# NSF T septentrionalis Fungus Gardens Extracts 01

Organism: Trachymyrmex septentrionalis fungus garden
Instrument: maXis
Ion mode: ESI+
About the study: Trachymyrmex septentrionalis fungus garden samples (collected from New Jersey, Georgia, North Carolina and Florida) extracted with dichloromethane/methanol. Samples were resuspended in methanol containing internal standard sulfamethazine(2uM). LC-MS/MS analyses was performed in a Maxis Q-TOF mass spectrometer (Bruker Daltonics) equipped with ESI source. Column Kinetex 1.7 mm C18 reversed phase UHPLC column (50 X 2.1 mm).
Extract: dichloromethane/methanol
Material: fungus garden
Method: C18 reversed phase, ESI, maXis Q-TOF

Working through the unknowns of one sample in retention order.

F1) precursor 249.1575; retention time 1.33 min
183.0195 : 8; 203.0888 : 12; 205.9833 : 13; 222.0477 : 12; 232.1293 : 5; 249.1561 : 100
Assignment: The ion is C12H22N2NaO2+. Another ion of the same compound would help confirm this.

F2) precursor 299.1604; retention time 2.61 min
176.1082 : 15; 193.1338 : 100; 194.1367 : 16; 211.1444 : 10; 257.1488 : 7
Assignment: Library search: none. Tentative formulas, best first: C14H23N2O5+ (56% of fragment height).

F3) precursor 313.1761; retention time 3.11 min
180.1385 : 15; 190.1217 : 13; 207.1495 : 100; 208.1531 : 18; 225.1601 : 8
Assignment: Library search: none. Tentative formulas, best first: C15H25N2O5+ (58% of fragment height).

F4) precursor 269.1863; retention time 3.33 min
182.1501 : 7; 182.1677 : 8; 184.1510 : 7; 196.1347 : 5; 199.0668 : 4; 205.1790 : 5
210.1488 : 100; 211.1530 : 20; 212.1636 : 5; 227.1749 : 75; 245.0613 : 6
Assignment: Best ion formula, uncertain: C17H26NaO+. Possibly formed in the source. Much of the strong signal is not assigned to this ion.

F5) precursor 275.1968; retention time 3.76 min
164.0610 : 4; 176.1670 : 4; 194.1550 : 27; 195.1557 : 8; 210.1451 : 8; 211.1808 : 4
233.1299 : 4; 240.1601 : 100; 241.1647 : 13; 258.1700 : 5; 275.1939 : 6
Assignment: Best ion formula, uncertain: C13H27N2O4+. A better scan would help confirm this.

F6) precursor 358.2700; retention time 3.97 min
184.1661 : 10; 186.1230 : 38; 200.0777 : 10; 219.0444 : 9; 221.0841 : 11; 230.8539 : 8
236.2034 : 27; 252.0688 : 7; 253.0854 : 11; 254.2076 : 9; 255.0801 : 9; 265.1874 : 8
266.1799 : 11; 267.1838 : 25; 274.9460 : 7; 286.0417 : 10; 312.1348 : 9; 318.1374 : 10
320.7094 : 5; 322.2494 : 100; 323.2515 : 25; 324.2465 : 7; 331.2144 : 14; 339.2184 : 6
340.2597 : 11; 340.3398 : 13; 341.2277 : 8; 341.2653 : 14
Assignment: Best ion formula, uncertain: C18H36N3O4+.

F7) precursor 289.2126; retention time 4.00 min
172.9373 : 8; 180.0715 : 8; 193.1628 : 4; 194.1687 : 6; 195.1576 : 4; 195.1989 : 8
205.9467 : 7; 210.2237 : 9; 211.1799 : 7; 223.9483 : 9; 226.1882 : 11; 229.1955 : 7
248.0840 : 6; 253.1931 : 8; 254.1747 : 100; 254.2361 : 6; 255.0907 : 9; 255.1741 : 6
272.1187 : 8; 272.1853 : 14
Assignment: Best ion formula, uncertain: C14H29N2O4+.

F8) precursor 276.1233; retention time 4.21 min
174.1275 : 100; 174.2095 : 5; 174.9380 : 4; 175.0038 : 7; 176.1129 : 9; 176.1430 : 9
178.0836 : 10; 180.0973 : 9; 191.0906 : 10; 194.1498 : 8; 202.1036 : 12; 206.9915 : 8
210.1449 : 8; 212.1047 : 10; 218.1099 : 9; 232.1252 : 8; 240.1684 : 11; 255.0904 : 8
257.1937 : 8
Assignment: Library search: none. Tentative formulas, best first: C15H18NO4+ (26% of fragment height).

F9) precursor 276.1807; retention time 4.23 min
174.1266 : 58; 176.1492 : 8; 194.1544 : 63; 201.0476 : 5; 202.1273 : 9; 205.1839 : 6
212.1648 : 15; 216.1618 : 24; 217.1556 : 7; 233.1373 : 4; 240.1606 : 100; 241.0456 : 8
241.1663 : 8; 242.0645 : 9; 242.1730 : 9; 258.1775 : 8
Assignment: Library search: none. Formula: undetermined. Mass differences fit 2 H2O to 240.1606, CH2O2 + H2O to 212.1648.

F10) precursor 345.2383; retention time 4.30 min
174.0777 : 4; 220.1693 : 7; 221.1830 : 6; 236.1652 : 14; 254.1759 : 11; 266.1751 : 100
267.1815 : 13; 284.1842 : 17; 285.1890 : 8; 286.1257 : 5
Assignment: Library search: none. Tentative formulas, best first: C17H33N2O5+ (57% of fragment height). Mass differences fit C3H9NO2 to 254.1759.

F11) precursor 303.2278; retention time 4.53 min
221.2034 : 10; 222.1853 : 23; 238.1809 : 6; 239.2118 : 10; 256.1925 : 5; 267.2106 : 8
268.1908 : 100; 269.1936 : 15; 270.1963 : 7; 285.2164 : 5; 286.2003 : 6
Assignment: Ion C15H31N2O4+, likely [M+NH4]+ of C15H27NO4; structure open.

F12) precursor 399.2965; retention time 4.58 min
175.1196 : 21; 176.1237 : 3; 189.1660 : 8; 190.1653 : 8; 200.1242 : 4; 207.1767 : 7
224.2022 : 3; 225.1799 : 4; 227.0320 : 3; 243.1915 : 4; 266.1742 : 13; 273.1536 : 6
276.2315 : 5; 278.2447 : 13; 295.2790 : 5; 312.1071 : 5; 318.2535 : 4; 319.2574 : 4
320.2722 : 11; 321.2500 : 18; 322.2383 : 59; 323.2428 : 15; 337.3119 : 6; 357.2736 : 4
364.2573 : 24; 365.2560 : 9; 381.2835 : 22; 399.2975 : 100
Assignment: Best ion formula, uncertain: C20H39N4O4+.

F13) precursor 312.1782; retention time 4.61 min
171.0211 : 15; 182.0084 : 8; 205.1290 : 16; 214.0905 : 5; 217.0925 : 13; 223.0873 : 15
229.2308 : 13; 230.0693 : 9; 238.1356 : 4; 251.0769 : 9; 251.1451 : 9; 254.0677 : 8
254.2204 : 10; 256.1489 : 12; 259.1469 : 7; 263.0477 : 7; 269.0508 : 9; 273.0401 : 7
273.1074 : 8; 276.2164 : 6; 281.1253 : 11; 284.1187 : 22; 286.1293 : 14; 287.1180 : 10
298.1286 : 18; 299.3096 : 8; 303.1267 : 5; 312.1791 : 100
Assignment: The ion is C14H27NNaO5+. Another ion of the same compound would help confirm this.

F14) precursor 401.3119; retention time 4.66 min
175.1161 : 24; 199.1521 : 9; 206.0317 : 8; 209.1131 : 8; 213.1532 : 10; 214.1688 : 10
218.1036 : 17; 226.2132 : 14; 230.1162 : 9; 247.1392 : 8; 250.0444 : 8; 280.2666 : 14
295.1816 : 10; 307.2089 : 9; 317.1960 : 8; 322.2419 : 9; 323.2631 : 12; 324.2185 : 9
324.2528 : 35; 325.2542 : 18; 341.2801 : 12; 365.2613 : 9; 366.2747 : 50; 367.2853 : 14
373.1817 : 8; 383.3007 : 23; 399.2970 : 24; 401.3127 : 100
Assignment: Best ion formula, uncertain: C20H41N4O4+.

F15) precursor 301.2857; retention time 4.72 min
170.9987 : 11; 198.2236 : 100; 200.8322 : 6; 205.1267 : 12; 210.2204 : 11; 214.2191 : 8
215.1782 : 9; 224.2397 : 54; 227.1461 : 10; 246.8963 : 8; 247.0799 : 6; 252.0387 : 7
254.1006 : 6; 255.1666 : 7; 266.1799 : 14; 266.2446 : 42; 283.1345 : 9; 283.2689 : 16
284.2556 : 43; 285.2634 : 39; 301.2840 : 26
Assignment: Best ion formula, uncertain: C17H37N2O2+. A better scan would help confirm this. Much of the strong signal is not assigned to this ion.

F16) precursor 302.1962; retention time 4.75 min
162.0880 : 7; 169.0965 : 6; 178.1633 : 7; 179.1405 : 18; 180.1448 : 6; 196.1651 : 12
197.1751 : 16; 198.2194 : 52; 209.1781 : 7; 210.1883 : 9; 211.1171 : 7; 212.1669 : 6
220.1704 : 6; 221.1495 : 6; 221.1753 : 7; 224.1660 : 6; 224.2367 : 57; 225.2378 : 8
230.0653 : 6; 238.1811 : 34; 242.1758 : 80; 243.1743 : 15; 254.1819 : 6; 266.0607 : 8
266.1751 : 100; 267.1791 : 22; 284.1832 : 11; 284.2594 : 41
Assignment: The ion is C15H28NO5+.

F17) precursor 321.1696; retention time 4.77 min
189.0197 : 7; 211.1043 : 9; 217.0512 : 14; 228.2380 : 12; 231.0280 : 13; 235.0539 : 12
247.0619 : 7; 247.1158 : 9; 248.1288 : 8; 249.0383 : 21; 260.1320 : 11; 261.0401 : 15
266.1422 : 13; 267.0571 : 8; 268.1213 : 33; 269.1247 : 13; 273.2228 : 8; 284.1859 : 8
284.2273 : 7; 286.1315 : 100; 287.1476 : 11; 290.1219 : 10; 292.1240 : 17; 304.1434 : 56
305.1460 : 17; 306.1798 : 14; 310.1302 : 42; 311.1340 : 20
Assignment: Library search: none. Formula: undetermined. Mass differences fit NH3 to 304.1434, H2O + NH3 to 286.1315.

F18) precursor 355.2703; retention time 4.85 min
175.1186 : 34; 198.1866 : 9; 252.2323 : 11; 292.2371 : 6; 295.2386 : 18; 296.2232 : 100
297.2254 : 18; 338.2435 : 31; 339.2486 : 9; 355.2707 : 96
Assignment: Best ion formula, uncertain: C18H35N4O3+. A better scan would help confirm this.

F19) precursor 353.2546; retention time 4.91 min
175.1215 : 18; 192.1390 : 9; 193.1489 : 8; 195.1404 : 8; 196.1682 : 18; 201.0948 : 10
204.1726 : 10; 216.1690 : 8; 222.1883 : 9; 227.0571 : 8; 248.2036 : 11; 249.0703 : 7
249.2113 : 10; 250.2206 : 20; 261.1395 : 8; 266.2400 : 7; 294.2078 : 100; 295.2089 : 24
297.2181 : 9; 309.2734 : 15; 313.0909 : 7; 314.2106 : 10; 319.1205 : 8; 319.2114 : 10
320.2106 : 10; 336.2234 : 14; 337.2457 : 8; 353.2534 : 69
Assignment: Best ion formula, uncertain: C18H33N4O3+. A better scan would help confirm this.
